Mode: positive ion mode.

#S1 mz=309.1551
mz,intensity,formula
75.0433,4,C3H7O2+
83.0623,5,
84.0811,5,
87.0434,17,C4H7O2+
89.0602,5,C4H9O2+
94.0456,5,
99.0448,4,C5H7O2+
101.0280,4,
103.0389,100,C4H7O3+
103.0764,13,
116.0646,4,
117.0555,3,
119.0649,4,
131.0691,10,C6H11O3+
133.0925,5,
134.0447,5,
141.0625,4,
147.0658,26,C6H11O4+
147.1012,5,C7H15O3+
163.0865,8,
164.0992,5,
179.0646,4,
190.1182,4,
205.1056,4,C9H17O5+
207.1195,4,
233.1122,5,
234.0421,4,
235.1213,11,
252.1614,4,
263.1751,5,
279.1498,10,
280.7558,5,
285.2009,5,
285.6830,4,
291.0931,5,
298.1393,6,
Annotation: Ion formula probably C13H25O8+. A better scan would help confirm this. Retention 2.4 min.

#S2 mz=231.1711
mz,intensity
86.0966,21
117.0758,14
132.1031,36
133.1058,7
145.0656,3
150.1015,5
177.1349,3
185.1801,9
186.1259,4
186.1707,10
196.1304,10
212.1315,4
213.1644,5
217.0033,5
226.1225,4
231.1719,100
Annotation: Fragments with one fitting formula: 86.0966 C5H12N+. Retention 2.0 min.

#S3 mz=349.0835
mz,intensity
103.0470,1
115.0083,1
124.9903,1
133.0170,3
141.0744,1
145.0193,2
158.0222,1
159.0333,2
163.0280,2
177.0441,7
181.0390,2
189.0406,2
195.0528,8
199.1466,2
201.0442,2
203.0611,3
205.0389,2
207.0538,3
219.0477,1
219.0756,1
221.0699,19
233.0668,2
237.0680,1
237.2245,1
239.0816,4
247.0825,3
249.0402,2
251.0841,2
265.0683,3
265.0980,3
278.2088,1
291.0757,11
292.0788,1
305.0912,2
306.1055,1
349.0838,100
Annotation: Likely metal adduct ion. Retention 2.2 min.

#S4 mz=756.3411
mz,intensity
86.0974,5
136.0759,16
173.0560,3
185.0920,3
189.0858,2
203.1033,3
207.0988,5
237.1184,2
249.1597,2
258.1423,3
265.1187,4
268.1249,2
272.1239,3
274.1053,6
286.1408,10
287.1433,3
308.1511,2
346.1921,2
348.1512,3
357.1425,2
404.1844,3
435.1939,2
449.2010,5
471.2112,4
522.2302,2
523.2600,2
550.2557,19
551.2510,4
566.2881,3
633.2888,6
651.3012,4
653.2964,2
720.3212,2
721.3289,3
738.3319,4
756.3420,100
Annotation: Losses from the precursor: H2O to 738.3319, 2 H2O to 720.3212. Fragments with one fitting formula: 136.0759 C8H10NO+. Retention 2.3 min.

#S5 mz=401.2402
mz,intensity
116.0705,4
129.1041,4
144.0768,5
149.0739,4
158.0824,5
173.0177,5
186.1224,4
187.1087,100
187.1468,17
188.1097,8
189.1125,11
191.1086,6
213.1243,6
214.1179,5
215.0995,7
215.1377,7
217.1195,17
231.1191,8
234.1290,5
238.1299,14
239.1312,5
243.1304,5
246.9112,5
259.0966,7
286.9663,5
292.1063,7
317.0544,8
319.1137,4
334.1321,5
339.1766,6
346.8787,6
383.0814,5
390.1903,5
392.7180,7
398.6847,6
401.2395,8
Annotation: Ion formula probably C18H33N4O6+. A better scan would help confirm this. Retention 2.1 min.

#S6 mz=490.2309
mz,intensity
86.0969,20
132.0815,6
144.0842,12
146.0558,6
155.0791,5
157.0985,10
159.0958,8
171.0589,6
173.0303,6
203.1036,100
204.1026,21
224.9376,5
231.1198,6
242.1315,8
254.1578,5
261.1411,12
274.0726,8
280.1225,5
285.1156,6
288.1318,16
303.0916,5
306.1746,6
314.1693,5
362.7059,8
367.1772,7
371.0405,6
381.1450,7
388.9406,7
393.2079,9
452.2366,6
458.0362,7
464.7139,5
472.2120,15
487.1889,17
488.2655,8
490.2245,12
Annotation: Ion formula probably C23H32N5O7+. A better scan would help confirm this. Retention 2.3 min.

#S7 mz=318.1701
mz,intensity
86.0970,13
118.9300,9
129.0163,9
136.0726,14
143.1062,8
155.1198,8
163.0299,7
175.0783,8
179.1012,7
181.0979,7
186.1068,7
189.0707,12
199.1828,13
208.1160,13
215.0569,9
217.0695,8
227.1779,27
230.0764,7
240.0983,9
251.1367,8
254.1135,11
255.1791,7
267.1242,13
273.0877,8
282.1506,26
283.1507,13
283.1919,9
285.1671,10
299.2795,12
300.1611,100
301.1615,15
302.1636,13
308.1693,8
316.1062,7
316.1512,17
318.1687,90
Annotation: Ion formula probably C18H24NO4+. Retention 2.1 min.

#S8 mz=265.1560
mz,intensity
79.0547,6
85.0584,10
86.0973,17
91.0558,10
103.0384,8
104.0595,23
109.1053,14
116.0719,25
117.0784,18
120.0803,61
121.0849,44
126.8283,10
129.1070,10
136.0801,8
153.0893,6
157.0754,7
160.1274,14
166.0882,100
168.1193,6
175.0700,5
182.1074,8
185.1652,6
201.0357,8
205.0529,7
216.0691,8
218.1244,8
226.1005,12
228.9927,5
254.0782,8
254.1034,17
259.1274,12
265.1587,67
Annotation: Fragments with one fitting formula: 121.0849 C5H13O3+, 120.0803 C8H10N+, 103.0384 C4H7O3+, 79.0547 C6H7+. Retention 2.3 min.

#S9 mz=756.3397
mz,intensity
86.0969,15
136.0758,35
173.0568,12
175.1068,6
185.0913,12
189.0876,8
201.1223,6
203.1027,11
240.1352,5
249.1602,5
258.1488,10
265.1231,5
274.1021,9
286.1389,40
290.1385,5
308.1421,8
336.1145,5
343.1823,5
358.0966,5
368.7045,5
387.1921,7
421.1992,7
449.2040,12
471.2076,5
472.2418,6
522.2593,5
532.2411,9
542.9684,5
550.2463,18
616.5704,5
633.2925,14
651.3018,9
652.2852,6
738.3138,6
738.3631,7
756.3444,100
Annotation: Fragments with one fitting formula: 136.0758 C8H10NO+, 86.0969 C5H12N+. Retention 2.3 min.

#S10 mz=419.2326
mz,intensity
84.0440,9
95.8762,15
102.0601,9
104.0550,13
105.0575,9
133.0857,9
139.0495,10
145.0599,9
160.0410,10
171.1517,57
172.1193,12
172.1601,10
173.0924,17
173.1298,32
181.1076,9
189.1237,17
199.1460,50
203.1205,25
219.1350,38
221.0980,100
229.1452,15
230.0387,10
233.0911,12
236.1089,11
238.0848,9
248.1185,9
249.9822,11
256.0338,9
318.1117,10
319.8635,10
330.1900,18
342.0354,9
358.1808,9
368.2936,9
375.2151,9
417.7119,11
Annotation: Fragments with one fitting formula: 145.0599 C5H9N2O3+, 139.0495 C6H7N2O2+, 84.0440 C4H6NO+. Retention 2.2 min.

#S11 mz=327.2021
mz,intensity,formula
87.0441,4,C4H7O2+
89.0601,90,C4H9O2+ from *CCOCCO
90.0628,4,
107.0717,2,
120.0804,3,
133.0866,94,
134.0891,6,
177.1135,32,
178.1167,6,
195.1246,3,
213.1619,2,
221.1416,5,
239.1494,10,C10H23O6+ from *OCCOCCOCCOCCOCCO
265.1281,2,
283.1715,10,
327.2021,100,C14H31O8+ precursor
Annotation: heptaethylene glycol, OCCOCCOCCOCCOCCOCCOCCO; C14H30O8, [M+H]+. No standard was run. A better scan would help confirm this. Retention 2.4 min.
Candidates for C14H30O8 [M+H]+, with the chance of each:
- heptaethylene glycol, OCCOCCOCCOCCOCCOCCOCCO 0.93
- not listed 0.07

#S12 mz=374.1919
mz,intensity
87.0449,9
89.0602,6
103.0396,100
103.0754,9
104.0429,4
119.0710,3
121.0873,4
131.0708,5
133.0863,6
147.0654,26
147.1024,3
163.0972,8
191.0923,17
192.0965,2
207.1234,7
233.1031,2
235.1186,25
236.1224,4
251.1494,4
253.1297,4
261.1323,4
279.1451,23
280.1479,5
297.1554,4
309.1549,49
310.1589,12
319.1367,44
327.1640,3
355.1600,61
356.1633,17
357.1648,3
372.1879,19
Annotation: Fragments with one fitting formula: 103.0754 C5H11O2+, 103.0396 C4H7O3+, 89.0602 C4H9O2+. Retention 2.4 min.

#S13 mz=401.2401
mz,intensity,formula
101.0615,6,
116.0810,5,C4H10N3O+
116.9690,6,
122.0723,4,
132.1037,6,
141.1030,6,
146.0580,4,
149.1178,5,C7H17O3+
158.1134,5,
173.0876,5,
186.0783,6,
187.1073,100,C8H15N2O3+
187.1449,20,C9H19N2O2+
188.1143,6,
188.1441,5,C13H18N+
198.0861,6,C8H12N3O3+
203.0465,8,
214.9370,6,
215.1412,7,
217.1121,5,
231.0976,12,C9H15N2O5+
232.1071,6,
238.0814,5,
238.1272,6,C9H20NO6+
260.0854,6,
270.1844,6,
272.1287,12,C16H18NO3+
280.1250,7,
286.0316,5,
290.1089,5,
303.1209,5,
329.1622,7,
359.1288,7,
359.1515,5,
381.9538,4,
391.7035,9,
Annotation: Ion formula probably C18H33N4O6+. A better scan would help confirm this. Retention 2.1 min.

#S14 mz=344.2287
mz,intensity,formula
89.0605,30,C4H9O2+ from *CCOCCO
133.0867,31,
134.0889,3,
177.1129,14,
178.1173,2,
221.1395,6,
239.1501,3,
283.1777,3,
327.2018,100,C14H31O8+ loss of NH3
328.2068,15,
344.2287,6,C14H34NO8+ precursor
Annotation: [M+NH4]+ of C14H30O8, probably heptaethylene glycol, OCCOCCOCCOCCOCCOCCOCCO. A better scan would help confirm this. Retention 2.3 min.
Candidates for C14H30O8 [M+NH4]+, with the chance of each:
- heptaethylene glycol, OCCOCCOCCOCCOCCOCCOCCO 0.89
- not listed 0.11

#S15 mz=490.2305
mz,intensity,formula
86.1000,16,
102.0510,11,
104.0532,9,
119.0713,8,
129.0633,9,
131.1212,12,
134.0450,17,
154.0283,12,
159.0882,14,C5H11N4O2+
171.1159,9,C13H15+
199.0869,8,C12H11N2O+
199.1822,15,
203.0692,8,C12H11O3+
203.1050,100,
203.1611,13,
204.1086,24,
215.1141,12,C8H15N4O3+
215.1470,8,
216.0522,8,
216.1129,8,C12H14N3O+
229.1603,10,
235.1096,10,C15H13N3+•
247.1104,15,C18H15O+
251.0844,9,C20H11+
260.1415,8,C19H18N+
271.0524,11,
271.1298,9,C12H19N2O5+
286.1581,13,C21H20N+
327.2109,10,
362.6687,8,
370.2767,8,
429.1509,10,
442.1222,9,
467.1703,9,
488.3060,14,
490.2357,36,
Annotation: Ion formula probably C23H32N5O7+. A better scan would help confirm this. Retention 2.3 min.
Candidates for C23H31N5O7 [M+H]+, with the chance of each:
- Gly-Phe-Hyp-Gly-Pro, NCC(=O)NC(Cc1ccccc1)C(=O)N1CC(O)CC1C(=O)NCC(=O)N1CCCC1C(=O)O 0.28
- not listed 0.72

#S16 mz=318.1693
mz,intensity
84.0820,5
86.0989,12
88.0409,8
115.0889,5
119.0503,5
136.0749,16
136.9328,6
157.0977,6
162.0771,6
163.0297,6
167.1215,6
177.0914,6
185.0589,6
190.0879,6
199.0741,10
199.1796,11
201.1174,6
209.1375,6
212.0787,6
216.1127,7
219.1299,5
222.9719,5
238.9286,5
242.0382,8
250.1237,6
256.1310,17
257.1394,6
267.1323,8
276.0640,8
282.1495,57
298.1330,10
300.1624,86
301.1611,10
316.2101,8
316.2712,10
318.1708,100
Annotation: Ion formula probably C18H24NO4+. Retention 2.1 min.

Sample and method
Source: Homo sapiens
Instrument: maXis impact HD
Run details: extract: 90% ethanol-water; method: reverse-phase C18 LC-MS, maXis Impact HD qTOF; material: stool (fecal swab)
Title: American Gut Phase 1 - Metabolomics
